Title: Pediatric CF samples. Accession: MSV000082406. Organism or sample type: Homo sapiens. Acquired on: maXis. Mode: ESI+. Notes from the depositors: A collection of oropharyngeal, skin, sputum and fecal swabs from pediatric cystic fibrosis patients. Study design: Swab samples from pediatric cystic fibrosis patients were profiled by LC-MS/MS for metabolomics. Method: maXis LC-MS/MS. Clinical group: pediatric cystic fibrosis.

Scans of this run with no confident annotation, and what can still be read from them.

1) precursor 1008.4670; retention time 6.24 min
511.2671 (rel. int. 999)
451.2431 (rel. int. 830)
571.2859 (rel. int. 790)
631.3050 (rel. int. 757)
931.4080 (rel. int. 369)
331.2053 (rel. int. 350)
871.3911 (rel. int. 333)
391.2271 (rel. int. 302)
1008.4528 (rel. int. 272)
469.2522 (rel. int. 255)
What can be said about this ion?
Ion formula probably C46H74NO23+. This ion alone may not settle the call. Estimated probability 0.51.
Peaks:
- 1008.4528 = precursor
- 871.3911 = C42H63O19+
- 571.2859 = C32H43O9+
- 511.2671 = C30H39O7+
- 469.2522 = C35H33O+
- 391.2271 = C26H31O3+
- 331.2053 = C24H27O+

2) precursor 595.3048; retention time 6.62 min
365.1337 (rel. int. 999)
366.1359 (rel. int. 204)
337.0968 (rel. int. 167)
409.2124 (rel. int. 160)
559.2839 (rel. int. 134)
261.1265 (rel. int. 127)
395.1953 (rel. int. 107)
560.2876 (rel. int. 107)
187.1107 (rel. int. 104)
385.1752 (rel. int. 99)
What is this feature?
Ion formula probably C38H43O6+. This scan alone may not settle the call. Some main peaks are unassigned, so the spectrum may be mixed.

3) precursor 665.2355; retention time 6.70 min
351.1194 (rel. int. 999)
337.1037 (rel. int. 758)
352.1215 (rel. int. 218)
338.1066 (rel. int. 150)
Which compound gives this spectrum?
Ranked ion formulas (unconfirmed): C25H42N2NaO17+, score 0.11.

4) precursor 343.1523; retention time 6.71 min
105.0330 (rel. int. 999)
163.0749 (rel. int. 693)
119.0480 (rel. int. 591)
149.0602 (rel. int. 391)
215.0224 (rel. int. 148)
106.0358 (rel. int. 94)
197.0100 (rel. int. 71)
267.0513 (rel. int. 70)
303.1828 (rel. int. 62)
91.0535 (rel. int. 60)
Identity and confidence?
[M+H]+ of C20H22O5; probably Di(propylene glycol) dibenzoate, CC(COCC(C)OC(=O)c1ccccc1)OC(=O)c1ccccc1 or a near isomer. Estimated probability 0.88.
Structure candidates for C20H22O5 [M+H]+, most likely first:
- Di(propylene glycol) dibenzoate, CC(COCC(C)OC(=O)c1ccccc1)OC(=O)c1ccccc1 (0.45)
- 2-(2-benzoyloxypropoxy)propyl benzoate, CC(COC(=O)c1ccccc1)OCC(C)OC(=O)c1ccccc1 (0.10)
- 3-(3-benzoyloxypropoxy)propyl benzoate, O=C(OCCCOCCCOC(=O)c1ccccc1)c1ccccc1 (0.08)
- 2-(1-benzoyloxypropan-2-yloxy)propyl benzoate, CC(COC(=O)c1ccccc1)OC(C)COC(=O)c1ccccc1 (0.03)
- not listed (0.34)
Peaks:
- 163.0749 = C10H11O2+
- 149.0602 = C9H9O2+
- 119.0480 = C8H7O+
- 105.0330 = C7H5O+
- 91.0535 = C7H7+

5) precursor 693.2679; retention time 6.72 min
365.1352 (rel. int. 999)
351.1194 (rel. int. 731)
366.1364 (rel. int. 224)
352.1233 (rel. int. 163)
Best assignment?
No confident match or formula.

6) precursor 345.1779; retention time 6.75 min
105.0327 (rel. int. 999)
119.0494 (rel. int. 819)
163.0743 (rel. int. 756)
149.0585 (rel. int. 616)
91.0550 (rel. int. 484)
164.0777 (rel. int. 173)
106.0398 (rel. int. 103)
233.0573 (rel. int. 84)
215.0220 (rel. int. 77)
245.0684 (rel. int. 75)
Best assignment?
Ion formula probably C15H31NaO5P+. This ion alone may not settle the call. Estimated probability 0.54.
Peaks:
- 163.0743 = C10H11O2+
- 149.0585 = C9H9O2+
- 119.0494 = C8H7O+
- 105.0327 = C7H5O+
- 91.0550 = C7H7+

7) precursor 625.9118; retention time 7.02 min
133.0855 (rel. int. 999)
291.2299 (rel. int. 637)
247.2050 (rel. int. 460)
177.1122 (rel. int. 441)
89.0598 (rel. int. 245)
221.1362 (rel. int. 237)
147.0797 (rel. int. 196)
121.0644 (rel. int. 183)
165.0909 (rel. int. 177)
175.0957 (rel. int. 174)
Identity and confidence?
Fragments with one fitting formula: 133.0855 C6H13O3+, 121.0644 C8H9O+, 89.0598 C4H9O2+. Commonly read as 133.0855 (polyethylene glycol unit), 89.0598 (polyethylene glycol unit), though other structures fit.

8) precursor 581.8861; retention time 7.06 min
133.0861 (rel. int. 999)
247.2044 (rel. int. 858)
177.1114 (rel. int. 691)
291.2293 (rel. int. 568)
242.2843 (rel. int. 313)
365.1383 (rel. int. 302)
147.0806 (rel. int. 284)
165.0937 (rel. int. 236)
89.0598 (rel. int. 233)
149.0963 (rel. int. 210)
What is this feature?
Fragments with one fitting formula: 149.0963 C10H13O+, 133.0861 C6H13O3+, 89.0598 C4H9O2+. Commonly read as 133.0861 (polyethylene glycol unit), 89.0598 (polyethylene glycol unit), though other structures fit.

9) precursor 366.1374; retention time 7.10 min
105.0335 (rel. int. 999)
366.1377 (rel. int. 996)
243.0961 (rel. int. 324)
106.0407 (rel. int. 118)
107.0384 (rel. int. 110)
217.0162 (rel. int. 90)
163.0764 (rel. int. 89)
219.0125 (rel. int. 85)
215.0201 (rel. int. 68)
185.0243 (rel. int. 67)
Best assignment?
Ion formula probably C14H24NO10+. May be an in-source fragment. Estimated probability 0.62.
Peaks:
- 366.1377 = precursor
- 219.0125 = C7H7O8+
- 106.0407 = C7H6O+•
- 105.0335 = C7H5O+

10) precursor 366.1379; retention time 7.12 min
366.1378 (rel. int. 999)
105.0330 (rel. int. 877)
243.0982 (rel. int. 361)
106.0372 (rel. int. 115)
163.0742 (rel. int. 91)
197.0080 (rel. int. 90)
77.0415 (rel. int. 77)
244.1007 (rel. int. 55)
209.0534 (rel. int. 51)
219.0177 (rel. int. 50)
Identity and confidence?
Ion formula probably C14H24NO10+. May be an in-source fragment. Estimated probability 0.78.
Peaks:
- 366.1378 = precursor
- 197.0080 = C8H5O6+
- 163.0742 = C10H11O2+
- 105.0330 = C7H5O+

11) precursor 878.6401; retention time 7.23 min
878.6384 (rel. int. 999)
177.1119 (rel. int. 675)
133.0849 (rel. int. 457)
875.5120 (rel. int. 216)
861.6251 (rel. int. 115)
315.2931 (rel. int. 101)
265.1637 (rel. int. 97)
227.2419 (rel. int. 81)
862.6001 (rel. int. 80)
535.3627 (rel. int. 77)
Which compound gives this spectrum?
Ion formula probably C43H92NO16+. Estimated probability 0.57.
Structure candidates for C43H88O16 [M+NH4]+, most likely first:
- CCCCCCCCCCCCCOCCOCCOCCOCCOCCOCCOCCOCCOCCOCCOCCOCCOCCOCCOCCO (0.13)
- CC(C)CCCCCCCCCCOCCOCCOCCOCCOCCOCCOCCOCCOCCOCCOCCOCCOCCOCCOCCO (0.04)
- not listed (0.83)
Peaks:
- 878.6384 = precursor
- 265.1637 = C12H25O6+
- 177.1119 = C8H17O4+
- 133.0849 = C6H13O3+

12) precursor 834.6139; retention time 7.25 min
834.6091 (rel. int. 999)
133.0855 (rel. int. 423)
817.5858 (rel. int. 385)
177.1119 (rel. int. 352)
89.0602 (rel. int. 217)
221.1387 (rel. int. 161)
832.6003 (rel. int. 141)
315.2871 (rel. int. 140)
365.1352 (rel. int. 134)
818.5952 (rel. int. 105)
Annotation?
Ion formula probably C41H88NO15+. Estimated probability 0.57.
Peaks:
- 834.6091 = precursor
- 817.5858 = C41H85O15+
- 315.2871 = C19H39O3+
- 221.1387 = C10H21O5+
- 177.1119 = C8H17O4+
- 133.0855 = C6H13O3+
- 89.0602 = C4H9O2+

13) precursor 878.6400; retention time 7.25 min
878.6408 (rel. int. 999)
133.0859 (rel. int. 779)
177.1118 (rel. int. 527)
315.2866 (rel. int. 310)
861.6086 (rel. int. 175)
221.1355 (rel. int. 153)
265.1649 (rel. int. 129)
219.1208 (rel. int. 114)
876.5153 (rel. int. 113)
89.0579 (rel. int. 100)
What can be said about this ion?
Tentatively CCCCCCCCCCCCCOCCOCCOCCOCCOCCOCCOCCOCCOCCOCCOCCOCCOCCOCCOCCO or a related isomer (C43H88O16, [M+NH4]+). This scan alone may not settle the call. Estimated probability 0.66.
Structure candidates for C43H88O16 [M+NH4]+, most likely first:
- CCCCCCCCCCCCCOCCOCCOCCOCCOCCOCCOCCOCCOCCOCCOCCOCCOCCOCCOCCO (0.66)
- not listed (0.34)
Peaks:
- 878.6408 = precursor
- 861.6086 = C43H89O16+
- 265.1649 = C12H25O6+
- 177.1118 = C8H17O4+
- 133.0859 = C6H13O3+

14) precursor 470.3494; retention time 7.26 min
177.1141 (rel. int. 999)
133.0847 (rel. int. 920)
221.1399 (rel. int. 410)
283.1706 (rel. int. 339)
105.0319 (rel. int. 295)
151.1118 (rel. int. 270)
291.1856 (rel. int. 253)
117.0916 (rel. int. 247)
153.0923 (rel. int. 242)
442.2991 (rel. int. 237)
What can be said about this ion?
Fragments with one fitting formula: 151.1118 C10H15O+.

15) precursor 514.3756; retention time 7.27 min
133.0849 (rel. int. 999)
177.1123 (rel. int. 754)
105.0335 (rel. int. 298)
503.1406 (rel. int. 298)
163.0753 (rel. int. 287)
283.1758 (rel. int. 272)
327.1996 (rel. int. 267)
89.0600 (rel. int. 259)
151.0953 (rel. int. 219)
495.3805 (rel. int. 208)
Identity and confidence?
Fragments with one fitting formula: 89.0600 C4H9O2+. Commonly read as 89.0600 (polyethylene glycol unit), though other structures fit.

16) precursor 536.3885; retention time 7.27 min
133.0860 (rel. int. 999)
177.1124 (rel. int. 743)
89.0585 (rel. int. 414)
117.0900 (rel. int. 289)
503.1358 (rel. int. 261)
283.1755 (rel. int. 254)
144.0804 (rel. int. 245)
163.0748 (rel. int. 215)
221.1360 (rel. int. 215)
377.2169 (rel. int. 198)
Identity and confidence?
Fragments with one fitting formula: 144.0804 C10H10N+, 133.0860 C6H13O3+. Commonly read as 133.0860 (polyethylene glycol unit), though other structures fit.

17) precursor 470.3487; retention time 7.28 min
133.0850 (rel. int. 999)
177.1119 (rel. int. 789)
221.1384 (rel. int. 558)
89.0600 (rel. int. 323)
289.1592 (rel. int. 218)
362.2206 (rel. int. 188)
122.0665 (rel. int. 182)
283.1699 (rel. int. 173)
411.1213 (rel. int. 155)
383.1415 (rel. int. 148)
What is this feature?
Fragments with one fitting formula: 89.0600 C4H9O2+. Commonly read as 89.0600 (polyethylene glycol unit), though other structures fit.

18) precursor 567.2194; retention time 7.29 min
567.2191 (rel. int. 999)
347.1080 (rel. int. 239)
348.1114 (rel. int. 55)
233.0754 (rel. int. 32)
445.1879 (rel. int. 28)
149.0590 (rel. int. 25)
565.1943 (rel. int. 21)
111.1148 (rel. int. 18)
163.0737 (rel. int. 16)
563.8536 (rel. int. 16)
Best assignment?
Ion formula probably C29H36NaO10+. This scan alone may not settle the call. Estimated probability 0.82.
Peaks:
- 567.2191 = precursor
- 347.1080 = C16H20NaO7+
- 149.0590 = C9H9O2+

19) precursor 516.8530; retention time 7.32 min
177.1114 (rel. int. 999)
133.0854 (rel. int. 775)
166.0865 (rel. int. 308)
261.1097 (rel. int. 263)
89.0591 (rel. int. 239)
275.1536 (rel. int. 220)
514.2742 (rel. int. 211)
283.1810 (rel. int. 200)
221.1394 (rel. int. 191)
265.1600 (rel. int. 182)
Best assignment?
Fragments with one fitting formula: 166.0865 C9H12NO2+, 89.0591 C4H9O2+. Commonly read as 89.0591 (polyethylene glycol unit), though other structures fit.

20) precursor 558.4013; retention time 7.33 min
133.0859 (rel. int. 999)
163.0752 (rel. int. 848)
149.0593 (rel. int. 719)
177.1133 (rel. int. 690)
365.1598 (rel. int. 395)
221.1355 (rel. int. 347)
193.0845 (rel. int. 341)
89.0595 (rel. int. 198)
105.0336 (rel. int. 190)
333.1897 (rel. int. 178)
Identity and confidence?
Fragments with one fitting formula: 133.0859 C6H13O3+, 89.0595 C4H9O2+. Commonly read as 133.0859 (polyethylene glycol unit), 89.0595 (polyethylene glycol unit), though other structures fit.

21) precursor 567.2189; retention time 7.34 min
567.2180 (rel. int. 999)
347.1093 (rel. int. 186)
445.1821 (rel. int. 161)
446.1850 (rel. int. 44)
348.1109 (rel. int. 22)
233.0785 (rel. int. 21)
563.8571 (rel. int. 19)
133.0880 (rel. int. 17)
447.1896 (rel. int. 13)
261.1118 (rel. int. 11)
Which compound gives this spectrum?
C29H36NaO10+; most likely C29H36O10 as [M+Na]+. No structure assigned. Estimated probability 0.82.
Peaks:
- 567.2180 = precursor
- 347.1093 = C16H20NaO7+
- 261.1118 = C15H17O4+
- 233.0785 = C11H14NaO4+

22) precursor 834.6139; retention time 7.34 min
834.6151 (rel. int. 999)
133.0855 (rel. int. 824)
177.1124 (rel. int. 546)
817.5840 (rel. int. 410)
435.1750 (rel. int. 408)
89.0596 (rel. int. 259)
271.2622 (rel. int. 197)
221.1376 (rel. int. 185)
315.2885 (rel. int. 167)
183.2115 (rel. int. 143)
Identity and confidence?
Ion formula probably C41H88NO15+. Estimated probability 0.56.
Structure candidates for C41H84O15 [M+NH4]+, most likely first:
- CCCCCCCCCCCCCOCCOCCOCCOCCOCCOCCOCCOCCOCCOCCOCCOCCOCCOCCO (0.33)
- CC(C)CCCCCCCCCCOCCOCCOCCOCCOCCOCCOCCOCCOCCOCCOCCOCCOCCOCCO (0.08)
- not listed (0.59)
Peaks:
- 834.6151 = precursor
- 817.5840 = C41H85O15+
- 315.2885 = C19H39O3+
- 271.2622 = C17H35O2+
- 221.1376 = C10H21O5+
- 177.1124 = C8H17O4+
- 133.0855 = C6H13O3+
- 89.0596 = C4H9O2+

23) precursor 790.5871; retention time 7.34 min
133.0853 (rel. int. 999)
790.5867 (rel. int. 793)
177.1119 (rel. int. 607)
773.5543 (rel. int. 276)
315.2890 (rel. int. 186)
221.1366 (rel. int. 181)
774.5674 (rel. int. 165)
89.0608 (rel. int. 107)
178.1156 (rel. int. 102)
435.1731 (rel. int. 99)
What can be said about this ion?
Ion formula probably C39H84NO14+. Estimated probability 0.67.
Structure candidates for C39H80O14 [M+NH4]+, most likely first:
- CCCCCCCCCCCCCOCCOCCOCCOCCOCCOCCOCCOCCOCCOCCOCCOCCOCCO (0.22)
- CC(C)CCCCCCCCCCOCCOCCOCCOCCOCCOCCOCCOCCOCCOCCOCCOCCOCCO (0.04)
- not listed (0.74)
Peaks:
- 790.5867 = precursor
- 315.2890 = C19H39O3+
- 221.1366 = C10H21O5+
- 177.1119 = C8H17O4+
- 133.0853 = C6H13O3+

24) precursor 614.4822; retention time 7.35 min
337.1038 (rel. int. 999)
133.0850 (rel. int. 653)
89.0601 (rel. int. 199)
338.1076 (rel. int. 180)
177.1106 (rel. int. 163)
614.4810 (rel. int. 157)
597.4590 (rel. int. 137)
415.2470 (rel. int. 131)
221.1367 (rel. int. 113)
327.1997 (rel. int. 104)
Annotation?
Ion formula probably C31H68NO10+.

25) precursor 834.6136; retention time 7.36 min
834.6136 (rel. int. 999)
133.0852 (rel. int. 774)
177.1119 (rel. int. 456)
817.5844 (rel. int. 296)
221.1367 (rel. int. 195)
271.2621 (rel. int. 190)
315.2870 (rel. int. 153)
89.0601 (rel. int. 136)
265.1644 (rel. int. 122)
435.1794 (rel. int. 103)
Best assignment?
Ion formula probably C41H88NO15+. Estimated probability 0.56.
Structure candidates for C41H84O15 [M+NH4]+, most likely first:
- CCCCCCCCCCCCCOCCOCCOCCOCCOCCOCCOCCOCCOCCOCCOCCOCCOCCOCCO (0.33)
- CC(C)CCCCCCCCCCOCCOCCOCCOCCOCCOCCOCCOCCOCCOCCOCCOCCOCCOCCO (0.08)
- not listed (0.59)
Peaks:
- 834.6136 = precursor
- 817.5844 = C41H85O15+
- 315.2870 = C19H39O3+
- 271.2621 = C17H35O2+
- 265.1644 = C12H25O6+
- 221.1367 = C10H21O5+
- 177.1119 = C8H17O4+
- 133.0852 = C6H13O3+
- 89.0601 = C4H9O2+

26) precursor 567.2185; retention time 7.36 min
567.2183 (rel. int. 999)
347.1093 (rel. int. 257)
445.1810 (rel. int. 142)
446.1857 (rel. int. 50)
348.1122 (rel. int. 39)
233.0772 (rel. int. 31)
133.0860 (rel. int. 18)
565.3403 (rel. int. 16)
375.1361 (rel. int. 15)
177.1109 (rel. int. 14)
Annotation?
C29H36NaO10+; most likely C29H36O10 as [M+Na]+. No structure assigned. Estimated probability 0.82.
Peaks:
- 567.2183 = precursor
- 445.1810 = C22H30NaO8+
- 347.1093 = C16H20NaO7+
- 233.0772 = C11H14NaO4+
- 177.1109 = C8H17O4+
- 133.0860 = C6H13O3+

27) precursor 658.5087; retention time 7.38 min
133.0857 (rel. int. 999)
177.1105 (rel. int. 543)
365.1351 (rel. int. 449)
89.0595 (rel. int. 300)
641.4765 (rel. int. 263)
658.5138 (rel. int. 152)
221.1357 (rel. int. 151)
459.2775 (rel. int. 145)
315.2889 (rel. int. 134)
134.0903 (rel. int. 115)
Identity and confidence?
The ion is C33H72NO11+. This scan alone may not settle the call.

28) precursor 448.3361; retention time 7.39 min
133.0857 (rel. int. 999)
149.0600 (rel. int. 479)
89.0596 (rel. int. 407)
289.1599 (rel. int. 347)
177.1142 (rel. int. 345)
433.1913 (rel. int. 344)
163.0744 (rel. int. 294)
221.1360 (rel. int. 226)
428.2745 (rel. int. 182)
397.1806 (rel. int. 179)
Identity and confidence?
Fragments with one fitting formula: 133.0857 C6H13O3+, 89.0596 C4H9O2+. Commonly read as 133.0857 (polyethylene glycol unit), 89.0596 (polyethylene glycol unit), though other structures fit.

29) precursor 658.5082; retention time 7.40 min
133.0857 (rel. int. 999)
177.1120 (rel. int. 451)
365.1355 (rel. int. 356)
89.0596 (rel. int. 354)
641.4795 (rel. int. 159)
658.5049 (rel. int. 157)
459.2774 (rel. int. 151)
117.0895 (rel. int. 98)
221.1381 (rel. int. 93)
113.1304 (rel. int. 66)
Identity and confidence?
C33H72NO11+; most likely C33H68O11 as [M+NH4]+. No structure assigned. Estimated probability 0.97.
Structure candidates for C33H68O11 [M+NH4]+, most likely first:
- C13-Alcohol-10-ethoxylate, CCCCCCCCCCCCCOCCOCCOCCOCCOCCOCCOCCOCCOCCOCCO (0.26)
- CC(C)CCCCCCCCCCOCCOCCOCCOCCOCCOCCOCCOCCOCCOCCO (0.09)
- not listed (0.65)
Peaks:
- 658.5049 = precursor
- 641.4795 = C33H69O11+
- 459.2774 = C20H43O11+
- 221.1381 = C10H21O5+
- 177.1120 = C8H17O4+
- 133.0857 = C6H13O3+
- 89.0596 = C4H9O2+

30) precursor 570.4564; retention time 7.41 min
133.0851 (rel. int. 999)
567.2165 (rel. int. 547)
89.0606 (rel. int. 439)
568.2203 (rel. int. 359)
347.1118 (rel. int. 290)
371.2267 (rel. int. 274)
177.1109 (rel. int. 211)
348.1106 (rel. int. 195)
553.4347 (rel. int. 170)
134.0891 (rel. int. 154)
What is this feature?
Ion formula probably C29H64NO9+. This scan alone may not settle the call.
